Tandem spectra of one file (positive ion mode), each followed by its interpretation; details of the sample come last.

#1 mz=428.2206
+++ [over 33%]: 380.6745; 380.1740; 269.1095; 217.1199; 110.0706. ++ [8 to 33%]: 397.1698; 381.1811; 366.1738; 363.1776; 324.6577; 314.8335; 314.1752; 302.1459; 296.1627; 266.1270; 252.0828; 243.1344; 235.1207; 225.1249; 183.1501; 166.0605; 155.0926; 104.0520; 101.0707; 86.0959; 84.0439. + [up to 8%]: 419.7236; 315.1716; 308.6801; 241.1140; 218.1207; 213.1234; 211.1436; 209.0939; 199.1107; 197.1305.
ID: Low-mass fragments fit 101.0707 C4H9N2O+, 86.0959 C5H12N+. Possible markers: 86.0959 (leucine or isoleucine immonium). Retention time: 1.8 min.

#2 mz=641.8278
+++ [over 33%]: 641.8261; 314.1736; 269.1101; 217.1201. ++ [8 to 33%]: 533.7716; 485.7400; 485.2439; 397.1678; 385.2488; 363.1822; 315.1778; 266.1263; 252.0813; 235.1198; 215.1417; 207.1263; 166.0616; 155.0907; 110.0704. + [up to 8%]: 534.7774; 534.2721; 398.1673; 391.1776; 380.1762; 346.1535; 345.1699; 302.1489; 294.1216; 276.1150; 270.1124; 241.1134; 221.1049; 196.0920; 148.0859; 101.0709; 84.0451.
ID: Low-mass fragments fit 101.0709 C4H9N2O+, 84.0451 C4H6NO+. Retention time: 1.8 min.

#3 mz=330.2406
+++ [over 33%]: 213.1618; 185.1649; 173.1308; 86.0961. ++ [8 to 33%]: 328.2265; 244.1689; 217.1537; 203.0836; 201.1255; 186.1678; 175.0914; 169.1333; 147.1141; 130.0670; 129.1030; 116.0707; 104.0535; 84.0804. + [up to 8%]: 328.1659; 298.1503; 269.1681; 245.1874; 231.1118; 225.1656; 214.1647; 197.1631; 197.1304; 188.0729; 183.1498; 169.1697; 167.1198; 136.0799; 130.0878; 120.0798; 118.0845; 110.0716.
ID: Best ion formula, uncertain: C16H32N3O4+. Confidence 0.64. Retention time: 1.9 min.
Peak assignments: 84.0804 C5H10N+; 86.0961 C5H12N+; 110.0716 C5H8N3+; 116.0707 C5H10NO2+; 118.0845 C5H12NO2+; 120.0798 C8H10N+; 129.1030 C6H13N2O+; 147.1141 C6H15N2O2+; 169.1333 C9H17N2O+; 169.1697 C10H21N2+; 173.1308 C13H17+; 183.1498 C10H19N2O+; 185.1649 C10H21N2O+; 197.1304 C15H17+; 197.1631 C11H21N2O+; 201.1255 C14H17O+; 217.1537 C10H21N2O3+
Chance of each structure for C16H31N3O4 [M+H]+: 0.19 Ile-Val-Val, CCC(C)C(N)C(=O)NC(C(=O)NC(C(=O)O)C(C)C)C(C)C; 0.13 Leu-Val-Val, CC(C)CC(N)C(=O)NC(C(=O)NC(C(=O)O)C(C)C)C(C)C; 0.09 Val-Ile-Val, CCC(C)C(NC(=O)C(N)C(C)C)C(=O)NC(C(=O)O)C(C)C; 0.59 not listed

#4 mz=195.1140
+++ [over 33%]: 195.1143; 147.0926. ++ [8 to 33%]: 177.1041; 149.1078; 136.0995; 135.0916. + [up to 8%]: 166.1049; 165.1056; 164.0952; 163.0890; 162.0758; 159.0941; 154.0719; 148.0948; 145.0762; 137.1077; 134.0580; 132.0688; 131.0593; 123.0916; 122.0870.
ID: Ion C10H15N2O2+, likely [M+H]+ of C10H14N2O2; structure open. Confidence 0.70. Retention time: 1.9 min.
Peak assignments: 123.0916 C7H11N2+; 135.0916 C8H11N2+; 147.0926 C9H11N2+; 149.1078 C9H13N2+; 195.1143 precursor

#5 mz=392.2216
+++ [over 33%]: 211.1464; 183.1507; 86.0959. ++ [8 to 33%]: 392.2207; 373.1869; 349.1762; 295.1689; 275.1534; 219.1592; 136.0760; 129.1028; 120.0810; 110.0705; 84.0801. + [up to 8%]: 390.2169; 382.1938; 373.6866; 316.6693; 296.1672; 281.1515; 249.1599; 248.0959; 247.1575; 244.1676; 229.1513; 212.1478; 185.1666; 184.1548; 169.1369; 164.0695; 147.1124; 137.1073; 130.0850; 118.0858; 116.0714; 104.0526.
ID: Composition C20H30N3O5+; not identified further. Confidence 0.98. Retention time: 2.0 min.
Peak assignments: 84.0801 C5H10N+; 86.0959 C5H12N+; 110.0705 C5H8N3+; 120.0810 C8H10N+; 129.1028 C6H13N2O+; 136.0760 C8H10NO+; 211.1464 C16H19+; 219.1592 C11H23O4+; 244.1676 C16H22NO+; 275.1534 C19H19N2+; 349.1762 C18H25N2O5+

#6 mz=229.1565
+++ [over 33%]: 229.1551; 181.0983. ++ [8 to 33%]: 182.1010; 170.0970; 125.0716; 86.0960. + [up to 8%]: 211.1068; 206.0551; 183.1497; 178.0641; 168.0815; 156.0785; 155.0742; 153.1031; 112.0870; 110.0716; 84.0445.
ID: Ion C11H21N2O3+, likely [M+H]+ of C11H20N2O3; structure open. Likely class: Carboxylic acids and derivatives. Confidence 0.89. Retention time: 2.0 min.
Peak assignments: 86.0960 C5H12N+; 125.0716 C6H9N2O+; 153.1031 C8H13N2O+; 181.0983 C9H13N2O2+; 229.1551 precursor

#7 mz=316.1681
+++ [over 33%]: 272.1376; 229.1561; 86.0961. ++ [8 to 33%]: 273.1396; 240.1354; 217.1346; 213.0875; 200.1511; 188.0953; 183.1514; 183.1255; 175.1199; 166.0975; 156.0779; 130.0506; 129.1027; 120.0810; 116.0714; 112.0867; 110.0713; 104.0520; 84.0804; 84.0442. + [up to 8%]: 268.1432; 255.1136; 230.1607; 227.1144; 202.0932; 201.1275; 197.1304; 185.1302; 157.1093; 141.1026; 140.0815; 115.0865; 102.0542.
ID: Low-mass fragments fit 120.0810 C8H10N+, 116.0714 C5H10NO2+, 115.0865 C5H11N2O+, 102.0542 C4H8NO2+, 86.0961 C5H12N+, 84.0804 C5H10N+. Possible markers: 120.0810 (phenylalanine immonium), 86.0961 (leucine or isoleucine immonium), 84.0804 (lysine or pipecolate immonium). Retention time: 2.0 min.

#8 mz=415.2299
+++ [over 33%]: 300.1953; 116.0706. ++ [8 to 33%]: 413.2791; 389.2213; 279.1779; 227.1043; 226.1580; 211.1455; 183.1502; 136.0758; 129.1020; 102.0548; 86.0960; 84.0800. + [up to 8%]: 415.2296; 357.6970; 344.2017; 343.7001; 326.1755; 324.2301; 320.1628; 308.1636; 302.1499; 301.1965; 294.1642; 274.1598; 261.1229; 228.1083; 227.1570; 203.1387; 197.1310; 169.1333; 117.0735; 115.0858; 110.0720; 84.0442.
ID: Low-mass fragments fit 116.0706 C5H10NO2+, 102.0548 C4H8NO2+, 86.0960 C5H12N+, 84.0800 C5H10N+. Possible markers: 86.0960 (leucine or isoleucine immonium). Retention time: 2.1 min.

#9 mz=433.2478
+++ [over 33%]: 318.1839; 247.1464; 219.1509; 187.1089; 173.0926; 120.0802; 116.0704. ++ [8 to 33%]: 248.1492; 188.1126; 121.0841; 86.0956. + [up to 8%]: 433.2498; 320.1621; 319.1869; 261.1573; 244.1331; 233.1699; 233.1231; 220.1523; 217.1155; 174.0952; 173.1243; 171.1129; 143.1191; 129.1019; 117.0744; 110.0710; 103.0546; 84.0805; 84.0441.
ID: Low-mass fragments fit 116.0704 C5H10NO2+, 86.0956 C5H12N+. Retention time: 2.1 min.

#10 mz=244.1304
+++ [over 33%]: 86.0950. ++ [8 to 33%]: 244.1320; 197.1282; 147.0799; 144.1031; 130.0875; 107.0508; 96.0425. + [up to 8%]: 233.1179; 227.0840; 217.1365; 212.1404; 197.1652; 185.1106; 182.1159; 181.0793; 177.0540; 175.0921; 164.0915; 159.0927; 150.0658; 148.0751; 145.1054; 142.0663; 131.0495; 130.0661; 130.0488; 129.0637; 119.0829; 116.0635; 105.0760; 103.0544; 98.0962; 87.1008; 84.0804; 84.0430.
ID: Best ion formula, uncertain: C10H18N3O4+. May be an in-source fragment. Confidence 0.70. Retention time: 2.2 min.
Peak assignments: 84.0430 C4H6NO+; 84.0804 C5H10N+; 86.0950 C5H12N+; 96.0425 C5H6NO+; 103.0544 C8H7+; 130.0875 C6H12NO2+; 131.0495 C9H7O+; 144.1031 C7H14NO2+

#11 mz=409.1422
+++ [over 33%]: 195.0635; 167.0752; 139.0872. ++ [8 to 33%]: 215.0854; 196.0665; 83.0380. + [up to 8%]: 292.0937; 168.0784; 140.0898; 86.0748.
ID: Tentative formulas, best first: C19H25N2O6S+, score 0.18. Retention time: 2.2 min.

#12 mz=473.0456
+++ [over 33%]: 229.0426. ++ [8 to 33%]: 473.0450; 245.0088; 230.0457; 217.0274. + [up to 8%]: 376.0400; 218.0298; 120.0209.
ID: Tentative formulas, best first: C20H13N2O12+, score 0.12. Retention time: 2.5 min.

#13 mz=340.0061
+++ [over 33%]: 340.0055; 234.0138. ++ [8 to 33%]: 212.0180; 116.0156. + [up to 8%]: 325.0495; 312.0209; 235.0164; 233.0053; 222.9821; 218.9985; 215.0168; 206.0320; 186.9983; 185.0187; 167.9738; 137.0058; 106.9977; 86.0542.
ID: Tentative formulas, best first: C12H10N3O5S2+, score 0.43. Retention time: 2.8 min.

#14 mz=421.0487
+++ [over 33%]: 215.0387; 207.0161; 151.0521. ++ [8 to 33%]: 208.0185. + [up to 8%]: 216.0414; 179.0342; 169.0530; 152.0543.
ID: Tentative formulas, best first: C9H19N4O11P2+, score 0.08. Retention time: 2.9 min.

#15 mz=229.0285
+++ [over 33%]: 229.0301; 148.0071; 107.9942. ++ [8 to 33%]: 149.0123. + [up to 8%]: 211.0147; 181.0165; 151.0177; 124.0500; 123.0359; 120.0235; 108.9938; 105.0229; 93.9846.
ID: Tentative formulas, best first: C8H9N2O4S+, score 0.73. The first would be C8H8N2O4S as [M+H]+. Under C8H9N2O4S+: fragments: 211.0147 C8H7N2O3S+, 148.0071 C4H6NO3S+, 108.9938 C2H5O3S+. Retention time: 3.0 min.

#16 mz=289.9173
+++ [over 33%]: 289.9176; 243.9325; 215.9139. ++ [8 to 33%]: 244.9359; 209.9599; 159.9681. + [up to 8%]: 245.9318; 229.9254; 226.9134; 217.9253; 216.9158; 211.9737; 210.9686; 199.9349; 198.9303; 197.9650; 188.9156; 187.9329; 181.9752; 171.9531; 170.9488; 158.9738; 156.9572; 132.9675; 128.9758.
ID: Likely inorganic or metal-containing ion. Confidence 0.80. Retention time: 3.1 min.

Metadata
Species named by the depositors: Escherichia coli
Instrument: maXis 4G
Sample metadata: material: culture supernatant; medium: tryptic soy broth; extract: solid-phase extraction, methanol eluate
Dataset: AMG Bloom Attack
